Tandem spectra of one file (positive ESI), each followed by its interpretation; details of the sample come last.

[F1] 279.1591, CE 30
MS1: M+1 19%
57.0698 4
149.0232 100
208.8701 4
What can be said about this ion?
[M+H]+ of C16H22O4; a weak lead is Dibutyl phthalate, CCCCOC(=O)c1ccccc1C(=O)OCCCC or something close to it. Likely class: Benzene and substituted derivatives. RT 10.8 min.
Structure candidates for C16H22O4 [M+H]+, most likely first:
Dibutyl phthalate, CCCCOC(=O)c1ccccc1C(=O)OCCCC: 0.32
Diisobutyl phthalate, CC(C)COC(=O)c1ccccc1C(=O)OCC(C)C: 0.09
Octyl hydrogen phthalate, CCCCCCCCOC(=O)c1ccccc1C(=O)O: 0.06
not listed: 0.53
Assigned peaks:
57.0698: C4H9+
149.0232: C8H5O3+

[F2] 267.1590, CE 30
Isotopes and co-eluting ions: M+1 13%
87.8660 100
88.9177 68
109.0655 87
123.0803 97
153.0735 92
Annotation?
Ion formula C15H23O4+; adduct and structure open. This scan alone may not settle the call. Much of the strong signal is not assigned to this ion. RT 10.9 min.

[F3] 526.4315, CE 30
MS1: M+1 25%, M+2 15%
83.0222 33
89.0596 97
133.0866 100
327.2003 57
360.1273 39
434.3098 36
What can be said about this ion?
Best ion formula, uncertain: C27H60NO8+. This scan alone may not settle the call. RT 10.9 min.
Assigned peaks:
327.2003: C14H31O8+

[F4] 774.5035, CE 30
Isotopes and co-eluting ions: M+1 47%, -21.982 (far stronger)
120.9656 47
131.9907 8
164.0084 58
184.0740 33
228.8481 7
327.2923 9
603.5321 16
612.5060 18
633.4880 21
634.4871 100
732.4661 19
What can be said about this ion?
Best ion formula, uncertain: C42H74NNaO8P+. RT 10.9 min.

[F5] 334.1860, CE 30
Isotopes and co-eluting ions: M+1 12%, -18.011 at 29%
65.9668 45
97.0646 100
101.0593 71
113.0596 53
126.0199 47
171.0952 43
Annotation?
Best ion formula, uncertain: C15H28NO7+. This scan alone may not settle the call. RT 10.9 min.
Assigned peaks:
97.0646: C6H9O+
101.0593: C5H9O2+
113.0596: C6H9O2+

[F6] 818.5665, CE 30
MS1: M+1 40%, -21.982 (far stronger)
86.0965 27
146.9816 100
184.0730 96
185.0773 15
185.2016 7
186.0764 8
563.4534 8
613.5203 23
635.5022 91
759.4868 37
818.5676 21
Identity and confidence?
Best ion formula, uncertain: C45H82NNaO8P+. RT 10.9 min.
Assigned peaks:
86.0965: C5H12N+
146.9816: C2H5NaO4P+
613.5203: C43H67NO+•
635.5022: C42H67O4+
818.5676: precursor

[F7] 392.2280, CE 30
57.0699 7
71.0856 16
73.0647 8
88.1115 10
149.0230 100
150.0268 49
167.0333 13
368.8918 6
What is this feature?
Best ion formula, uncertain: C18H34NO8+. The call may need more than this one scan. The spectrum may be mixed. RT 10.9 min.
Assigned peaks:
57.0699: C4H9+
71.0856: C5H11+
73.0647: C4H9O+
149.0230: C8H5O3+
167.0333: C8H7O4+

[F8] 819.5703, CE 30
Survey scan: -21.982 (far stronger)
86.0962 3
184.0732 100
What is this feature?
Ion formula C45H82NNaO8P+; adduct and structure open. Likely class: Glycerophospholipids. What was isolated is the M+1 isotope of that ion. RT 10.9 min.

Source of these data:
Acquired on: Thermo Orbitrap ID-X Tribrid
Study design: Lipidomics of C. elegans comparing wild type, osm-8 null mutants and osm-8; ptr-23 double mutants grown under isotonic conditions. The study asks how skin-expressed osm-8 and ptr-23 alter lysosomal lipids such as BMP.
Run type: pooled QC
Method: positive mode lipidomics, C18
Run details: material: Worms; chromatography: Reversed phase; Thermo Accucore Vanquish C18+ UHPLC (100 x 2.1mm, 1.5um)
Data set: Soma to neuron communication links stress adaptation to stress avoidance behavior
